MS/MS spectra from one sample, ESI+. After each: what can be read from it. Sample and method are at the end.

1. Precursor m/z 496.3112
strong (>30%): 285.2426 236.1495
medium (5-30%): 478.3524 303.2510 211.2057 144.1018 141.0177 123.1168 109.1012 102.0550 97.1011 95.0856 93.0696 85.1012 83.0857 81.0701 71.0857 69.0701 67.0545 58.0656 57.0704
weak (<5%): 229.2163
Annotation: Tentative formulas, best first: C23H46NO10+ (82% of fragment height). If C23H46NO10+: peaks explained: 285.2426 C17H33O3+, 236.1495 C10H22NO5+, 229.2163 C14H29O2+, 211.2057 C14H27O+, 141.0177 C6H5O4+, 123.1168 C9H15+, 109.1012 C8H13+, 97.1011 C7H13+, 95.0856 C7H11+, 93.0696 C7H9+, 85.1012 C6H13+, 83.0857 C6H11+, 81.0701 C6H9+, 71.0857 C5H11+, 69.0701 C5H9+, 67.0545 C5H7+, 57.0704 C4H9+. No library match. RT = 6.1 min

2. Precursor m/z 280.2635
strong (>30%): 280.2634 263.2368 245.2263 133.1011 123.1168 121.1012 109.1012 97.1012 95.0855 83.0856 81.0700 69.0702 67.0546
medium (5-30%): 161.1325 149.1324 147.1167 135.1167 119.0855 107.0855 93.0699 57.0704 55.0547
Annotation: A weak lead: FA 18:2 amide, C18H33NO, [M+H]+. RT = 6.2 min.
Annotated peaks: 280.2634 C18H34NO+ (precursor); 263.2368 C18H31O+ (loss of NH3); 245.2263 C18H29+ (loss of H2O + NH3); 149.1324 C11H17+; 147.1167 C11H15+; 135.1167 C10H15+; 133.1011 C10H13+; 123.1168 C9H15+; 121.1012 C9H13+; 119.0855 C9H11+; 109.1012 C8H13+; 107.0855 C8H11+; 97.1012 C7H13+; 95.0855 C7H11+; 93.0699 C7H9+; 83.0856 C6H11+; 81.0700 C6H9+; 69.0702 C5H9+; 67.0546 C5H7+; 57.0704 C4H9+; 55.0547 C4H7+

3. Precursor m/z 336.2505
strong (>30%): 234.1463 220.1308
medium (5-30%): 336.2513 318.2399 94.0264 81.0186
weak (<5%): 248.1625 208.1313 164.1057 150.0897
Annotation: Likely formula C18H35NO3 ([M+Na]+, ion C18H35NNaO3+). A better scan would help confirm this. RT = 6.2 min.
Annotated peaks: 336.2513 C18H35NNaO3+ (precursor); 318.2399 C18H33NNaO2+ (loss of H2O); 234.1463 C12H21NNaO2+; 220.1308 C11H19NNaO2+; 94.0264 C3H5NNaO+

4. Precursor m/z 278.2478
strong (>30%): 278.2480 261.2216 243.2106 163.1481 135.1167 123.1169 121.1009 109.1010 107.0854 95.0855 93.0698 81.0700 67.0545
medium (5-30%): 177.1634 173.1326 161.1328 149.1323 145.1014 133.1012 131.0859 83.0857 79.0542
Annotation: Likely the lipid FA 18:3 amide (C18H31NO, [M+H]+). RT = 6.2 min.
Annotated peaks: 278.2480 C18H32NO+ (precursor); 261.2216 C18H29O+ (loss of NH3); 243.2106 C18H27+ (loss of H2O + NH3); 177.1634 C13H21+; 163.1481 C12H19+; 161.1328 C12H17+; 149.1323 C11H17+; 145.1014 C11H13+; 135.1167 C10H15+; 133.1012 C10H13+; 131.0859 C10H11+; 123.1169 C9H15+; 121.1009 C9H13+; 109.1010 C8H13+; 107.0854 C8H11+; 95.0855 C7H11+; 93.0698 C7H9+; 83.0857 C6H11+; 81.0700 C6H9+; 79.0542 C6H7+; 67.0545 C5H7+

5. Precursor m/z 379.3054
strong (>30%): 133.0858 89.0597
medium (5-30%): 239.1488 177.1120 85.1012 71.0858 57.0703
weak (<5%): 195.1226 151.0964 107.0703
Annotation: Tentatively 2-[2-[2-[2-(2-decoxyethoxy)ethoxy]ethoxy]ethoxy]ethanol, CCCCCCCCCCOCCOCCOCCOCCOCCO or a related isomer (C20H42O6, [M+H]+). RT = 6.3 min.
Candidates for C20H42O6 [M+H]+, with the chance of each: 2-[2-[2-[2-(2-decoxyethoxy)ethoxy]ethoxy]ethoxy]ethanol, CCCCCCCCCCOCCOCCOCCOCCOCCO (0.63); CCCCCCC(C)CCOCCOCCOCCOCCOCCO (0.03); none of these (0.34)
Annotated peaks: 239.1488 C10H23O6+; 177.1120 C8H17O4+; 151.0964 C6H15O4+; 133.0858 C6H13O3+; 89.0597 C4H9O2+; 85.1012 C6H13+; 71.0858 C5H11+; 57.0703 C4H9+

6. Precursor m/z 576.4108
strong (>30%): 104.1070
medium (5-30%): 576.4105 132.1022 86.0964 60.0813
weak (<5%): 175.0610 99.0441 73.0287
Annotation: Ion formula C30H58NO9+; adduct and structure open. A better scan would help confirm this. RT = 6.4 min.
Annotated peaks: 576.4105 C30H58NO9+ (precursor); 73.0287 C3H5O2+

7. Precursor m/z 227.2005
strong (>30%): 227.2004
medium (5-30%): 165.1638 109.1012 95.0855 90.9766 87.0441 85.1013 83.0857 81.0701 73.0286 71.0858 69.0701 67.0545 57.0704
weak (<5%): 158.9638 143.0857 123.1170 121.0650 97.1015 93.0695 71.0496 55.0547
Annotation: Ion formula C14H27O2+; adduct and structure open. RT = 6.5 min.
Annotated peaks: 227.2004 C14H27O2+ (precursor); 165.1638 C12H21+ (loss of C2H6O2); 123.1170 C9H15+; 109.1012 C8H13+; 97.1015 C7H13+; 95.0855 C7H11+; 93.0695 C7H9+; 87.0441 C4H7O2+; 85.1013 C6H13+; 83.0857 C6H11+; 81.0701 C6H9+; 73.0286 C3H5O2+; 71.0858 C5H11+; 71.0496 C4H7O+; 69.0701 C5H9+; 67.0545 C5H7+; 57.0704 C4H9+; 55.0547 C4H7+

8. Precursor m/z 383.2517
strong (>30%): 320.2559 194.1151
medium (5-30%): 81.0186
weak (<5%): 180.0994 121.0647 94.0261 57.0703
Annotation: Tentative formulas, best first: C18H36N2NaO5+ (96% of fragment height). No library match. RT = 6.5 min

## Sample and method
Source given for the study: environmental samples
MS platform: Q Exactive
Preparation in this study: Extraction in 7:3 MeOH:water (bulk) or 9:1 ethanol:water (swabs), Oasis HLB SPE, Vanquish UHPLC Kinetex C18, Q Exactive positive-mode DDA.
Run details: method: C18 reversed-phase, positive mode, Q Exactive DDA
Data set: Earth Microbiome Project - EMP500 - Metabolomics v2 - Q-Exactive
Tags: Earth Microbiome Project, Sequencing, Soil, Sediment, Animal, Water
